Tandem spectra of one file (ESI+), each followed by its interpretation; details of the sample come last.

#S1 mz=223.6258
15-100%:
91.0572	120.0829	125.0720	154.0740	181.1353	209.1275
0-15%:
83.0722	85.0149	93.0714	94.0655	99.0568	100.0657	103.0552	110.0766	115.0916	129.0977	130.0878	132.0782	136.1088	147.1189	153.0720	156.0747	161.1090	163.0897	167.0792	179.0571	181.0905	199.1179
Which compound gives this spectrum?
No confident formula. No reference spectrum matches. Retention 0.6 min.

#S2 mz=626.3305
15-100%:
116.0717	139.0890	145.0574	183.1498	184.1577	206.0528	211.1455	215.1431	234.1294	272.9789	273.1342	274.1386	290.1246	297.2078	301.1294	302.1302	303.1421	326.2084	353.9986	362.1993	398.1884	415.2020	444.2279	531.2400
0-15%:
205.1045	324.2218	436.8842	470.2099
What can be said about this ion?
C31H44N7O7+; most likely C31H43N7O7 as [M+H]+. No structure assigned. This scan alone may not settle the call. Retention 4.9 min.
Assigned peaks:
444.2279 C27H30N3O3+
415.2020 C26H27N2O3+
398.1884 C18H28N3O7+
324.2218 C12H30N5O5+
215.1431 C15H19O+
183.1498 C10H19N2O+

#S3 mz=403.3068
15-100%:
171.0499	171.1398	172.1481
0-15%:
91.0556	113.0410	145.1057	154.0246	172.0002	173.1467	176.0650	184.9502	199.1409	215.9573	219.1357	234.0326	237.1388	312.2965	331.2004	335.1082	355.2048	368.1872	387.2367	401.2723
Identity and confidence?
Ion formula probably C22H43O6+. This scan alone may not settle the call. Much of the strong signal is not assigned to this ion. Retention 8.6 min.

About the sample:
Species named by the depositors: Homo sapiens
Mass spectrometer: maXis
Preparation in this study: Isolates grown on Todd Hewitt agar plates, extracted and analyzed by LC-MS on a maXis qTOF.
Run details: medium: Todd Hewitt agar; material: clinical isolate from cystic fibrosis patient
Study: CF Strains Todd Hewitt Agar
MassIVE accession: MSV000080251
